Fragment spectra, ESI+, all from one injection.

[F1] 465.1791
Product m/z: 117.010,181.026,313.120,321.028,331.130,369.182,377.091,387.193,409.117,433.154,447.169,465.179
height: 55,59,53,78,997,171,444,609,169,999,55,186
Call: Precursor loses CH4O to 433.154, C4H8 to 409.117. Formula candidates: C20H35O8P2+ 0.61. The first would be C20H34O8P2 as [M+H]+. Under C20H35O8P2+: assigned ions: 433.154 C19H31O7P2+, 409.117 C16H27O8P2+, 377.091 C15H23O7P2+, 369.182 C19H30O5P+, 321.028 C11H15O7P2+, 181.026 C5H10O5P+. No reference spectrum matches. Observed at 4.2 min.

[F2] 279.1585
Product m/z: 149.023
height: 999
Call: [M+H]+ of C16H22O4; a weak lead is Dibutyl phthalate, CCCCOC(=O)c1ccccc1C(=O)OCCCC or something close to it. Class: Benzene and substituted derivatives. Estimated probability 0.52. Observed at 4.0 min.
Ranked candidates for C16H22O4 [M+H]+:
  Dibutyl phthalate, CCCCOC(=O)c1ccccc1C(=O)OCCCC: 52%
  Diisobutyl phthalate, CC(C)COC(=O)c1ccccc1C(=O)OCC(C)C: 7%
  MEHP, CCCCC(CC)COC(=O)c1ccccc1C(=O)O: 5%
  something else: 36%

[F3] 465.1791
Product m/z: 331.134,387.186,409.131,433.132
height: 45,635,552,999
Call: Formula candidates: C29H25N2O4+ 0.62. The first would be C29H24N2O4 as [M+H]+. Under C29H25N2O4+: assigned ions: 387.186 C28H23N2+, 331.134 C22H19O3+. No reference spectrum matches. Observed at 4.1 min.

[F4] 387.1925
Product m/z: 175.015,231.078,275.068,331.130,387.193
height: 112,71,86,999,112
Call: Precursor loses C4H8 to 331.130. Formula candidates: C19H32O6P+ 0.20. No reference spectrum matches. Observed at 4.2 min.

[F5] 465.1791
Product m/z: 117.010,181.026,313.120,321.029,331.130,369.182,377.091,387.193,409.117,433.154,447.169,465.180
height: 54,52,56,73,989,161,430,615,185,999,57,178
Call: Precursor loses CH4O to 433.154, C4H8 to 409.117. Formula candidates: C20H35O8P2+ 0.58. The first would be C20H34O8P2 as [M+H]+. Under C20H35O8P2+: fragments: 447.169 C20H33O7P2+, 433.154 C19H31O7P2+, 409.117 C16H27O8P2+, 377.091 C15H23O7P2+, 369.182 C19H30O5P+, 321.029 C11H15O7P2+. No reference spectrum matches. Observed at 4.1 min.

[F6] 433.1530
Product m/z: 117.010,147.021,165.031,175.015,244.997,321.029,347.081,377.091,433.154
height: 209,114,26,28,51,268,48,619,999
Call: Precursor loses C4H8 to 377.091. Main product ions: 377.091 C15H23O7P2+, 321.029 C11H15O7P2+, 244.997 C5H11O7P2+, 147.021 C5H8O3P+. Best ion formula, uncertain: C19H31O7P2+. Estimated probability 0.54. Observed at 4.3 min.
Ranked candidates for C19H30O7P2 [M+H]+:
  CC(C)(C)c1ccc(OP2(=O)OCC3(COP(=O)(O)C3)CO2)c(C(C)(C)C)c1 (in silico): 16%
  something else: 84%

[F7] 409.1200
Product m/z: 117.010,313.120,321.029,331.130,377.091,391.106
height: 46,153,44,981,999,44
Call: Likely metal adduct ion. Estimated probability 0.80. Observed at 4.1 min.

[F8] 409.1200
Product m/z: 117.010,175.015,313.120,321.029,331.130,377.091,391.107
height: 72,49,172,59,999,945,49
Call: Likely metal adduct ion. Estimated probability 0.80. Observed at 4.2 min.

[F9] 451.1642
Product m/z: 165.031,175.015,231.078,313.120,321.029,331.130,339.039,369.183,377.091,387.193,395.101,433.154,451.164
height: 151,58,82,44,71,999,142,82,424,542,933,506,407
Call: Precursor loses H2O to 433.154, C4H8 to 395.101. Formula candidates: C19H33O8P2+ 0.22. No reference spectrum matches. Observed at 3.9 min.

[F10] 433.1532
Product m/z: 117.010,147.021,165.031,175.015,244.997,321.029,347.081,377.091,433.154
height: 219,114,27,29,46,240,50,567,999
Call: Precursor loses C4H8 to 377.091. Assigned ions: 377.091 C15H23O7P2+, 321.029 C11H15O7P2+. Best ion formula, uncertain: C19H31O7P2+. Estimated probability 0.54. Observed at 4.2 min.
Ranked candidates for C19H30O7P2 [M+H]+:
  CC(C)(C)c1ccc(OP2(=O)OCC3(COP(=O)(O)C3)CO2)c(C(C)(C)C)c1 (in silico): 16%
  something else: 84%

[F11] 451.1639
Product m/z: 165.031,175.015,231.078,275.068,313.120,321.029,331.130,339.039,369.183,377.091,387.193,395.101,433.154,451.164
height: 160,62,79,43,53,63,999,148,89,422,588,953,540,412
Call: Precursor loses H2O to 433.154, C4H8 to 395.101. Formula candidates: C19H33O8P2+ 0.36. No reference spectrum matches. Observed at 3.7 min.

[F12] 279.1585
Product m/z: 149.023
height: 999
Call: [M+H]+ of C16H22O4; a weak lead is Dibutyl phthalate, CCCCOC(=O)c1ccccc1C(=O)OCCCC or something close to it. Class: Benzene and substituted derivatives. Estimated probability 0.52. Observed at 4.2 min.
Ranked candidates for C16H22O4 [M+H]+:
  Dibutyl phthalate, CCCCOC(=O)c1ccccc1C(=O)OCCCC: 52%
  Diisobutyl phthalate, CC(C)COC(=O)c1ccccc1C(=O)OCC(C)C: 7%
  MEHP, CCCCC(CC)COC(=O)c1ccccc1C(=O)O: 5%
  something else: 36%

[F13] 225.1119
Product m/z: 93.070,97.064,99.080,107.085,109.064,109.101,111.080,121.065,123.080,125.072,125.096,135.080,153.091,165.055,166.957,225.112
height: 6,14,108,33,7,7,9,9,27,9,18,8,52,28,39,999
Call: Likely formula C12H16O4 ([M+H]+, ion C12H17O4+). A better scan would help confirm this. Estimated probability 0.85. Observed at 3.7 min.

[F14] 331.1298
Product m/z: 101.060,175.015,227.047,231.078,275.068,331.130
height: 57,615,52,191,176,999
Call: Precursor loses C4H8 to 275.068. Best ion formula, uncertain: C15H24O6P+. Estimated probability 0.50. Observed at 4.3 min.
Ranked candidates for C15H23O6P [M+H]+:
  CCCCOP(=O)(OCC1(CO)COC1)Oc1ccccc1 (in silico): 15%
  something else: 85%

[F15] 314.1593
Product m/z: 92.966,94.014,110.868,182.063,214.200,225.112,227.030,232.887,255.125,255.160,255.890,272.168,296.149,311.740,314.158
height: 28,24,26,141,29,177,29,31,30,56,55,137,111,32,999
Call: Precursor loses H2O to 296.149. Best ion formula, uncertain: C15H24NO6+. A better scan would help confirm this. Observed at 3.7 min.

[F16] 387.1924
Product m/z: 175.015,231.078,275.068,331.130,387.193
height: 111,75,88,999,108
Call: Precursor loses C4H8 to 331.130. Formula candidates: C19H32O6P+ 0.25. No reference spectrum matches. Observed at 4.1 min.

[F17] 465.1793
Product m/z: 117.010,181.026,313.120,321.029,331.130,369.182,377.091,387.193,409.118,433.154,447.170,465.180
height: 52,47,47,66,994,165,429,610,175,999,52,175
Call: Precursor loses CH4O to 433.154, C4H8 to 409.118. Formula candidates: C20H35O8P2+ 0.51. The first would be C20H34O8P2 as [M+H]+. Under C20H35O8P2+: main product ions: 433.154 C19H31O7P2+, 409.118 C16H27O8P2+, 377.091 C15H23O7P2+. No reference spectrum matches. Observed at 3.7 min.

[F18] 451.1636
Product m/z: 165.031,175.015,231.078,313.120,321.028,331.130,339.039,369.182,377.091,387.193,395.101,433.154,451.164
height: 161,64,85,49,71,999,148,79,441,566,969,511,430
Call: Precursor loses H2O to 433.154, C4H8 to 395.101. Formula candidates: C19H33O8P2+ 0.57; C24H29NaO5P+ 0.08. The first would be C19H32O8P2 as [M+H]+. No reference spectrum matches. Observed at 4.1 min.

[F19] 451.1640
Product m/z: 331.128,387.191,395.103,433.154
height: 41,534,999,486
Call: Precursor loses H2O to 433.154, C4H8 to 395.103. Formula: undetermined. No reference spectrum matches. Observed at 3.6 min.

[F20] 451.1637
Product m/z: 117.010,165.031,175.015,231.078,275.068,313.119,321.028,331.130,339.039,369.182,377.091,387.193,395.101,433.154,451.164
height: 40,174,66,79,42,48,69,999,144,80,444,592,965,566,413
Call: Precursor loses H2O to 433.154, C4H8 to 395.101. Formula candidates: C19H33O8P2+ 0.49. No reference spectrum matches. Observed at 4.2 min.

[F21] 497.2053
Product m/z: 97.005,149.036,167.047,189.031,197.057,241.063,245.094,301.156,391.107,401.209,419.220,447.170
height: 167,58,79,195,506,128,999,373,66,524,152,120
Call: Fragments: 401.209 C20H34O6P+, 301.156 C15H26O4P+, 245.094 C11H18O4P+, 197.057 C6H14O5P+. Best ion formula, uncertain: C21H39O9P2+. Estimated probability 0.51. Observed at 4.2 min.

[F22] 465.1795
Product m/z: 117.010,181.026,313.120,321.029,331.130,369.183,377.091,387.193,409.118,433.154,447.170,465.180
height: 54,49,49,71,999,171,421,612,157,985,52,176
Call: Precursor loses CH4O to 433.154, C4H8 to 409.118. Formula candidates: C20H35O8P2+ 0.37. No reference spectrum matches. Observed at 3.9 min.

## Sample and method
Mass spectrometer: LTQ Velos ETD
Preparation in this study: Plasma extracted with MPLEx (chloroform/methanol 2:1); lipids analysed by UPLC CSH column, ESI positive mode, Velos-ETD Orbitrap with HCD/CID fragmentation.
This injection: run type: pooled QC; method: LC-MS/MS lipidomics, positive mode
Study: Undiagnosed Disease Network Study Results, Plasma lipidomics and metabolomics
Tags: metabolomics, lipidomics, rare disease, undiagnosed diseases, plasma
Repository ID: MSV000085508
